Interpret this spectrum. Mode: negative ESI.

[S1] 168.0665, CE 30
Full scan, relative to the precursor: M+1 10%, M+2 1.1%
peakList = [(41.003,0.44,"C2HO- (loss of C6H9NO2)"),(43.019,0.34,"C2H3O- (loss of C6H7NO2)"),(92.051,1.00,"C6H6N- (loss of C2H4O3)")]
Assignment: Ion C8H10NO3-, likely [M-H]- of C8H11NO3; structure open. tR 186 s.
Candidates for C8H11NO3 [M-H]-, with the chance of each: 1-(2-hydroxyethyl)-2H-pyridine-5-carboxylic acid, O=C(O)C1=CN(CCO)CC=C1 15%; pyridoxine, Cc1ncc(CO)c(CO)c1O 5%; 6-amino-6-methoxycyclohexa-2,4-diene-1-carboxylic acid, COC1(N)C=CC=CC1C(=O)O 5%; not listed 75%

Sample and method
Species named by the depositors: Galaxea fascicularis, Clavularia inflata
Acquired on: ABI Sciex 6600 TripleTOF
Material: whole coral holobiont
Time: 72 h
Method: HILIC, negative mode
Treatment: control (27 °C)
This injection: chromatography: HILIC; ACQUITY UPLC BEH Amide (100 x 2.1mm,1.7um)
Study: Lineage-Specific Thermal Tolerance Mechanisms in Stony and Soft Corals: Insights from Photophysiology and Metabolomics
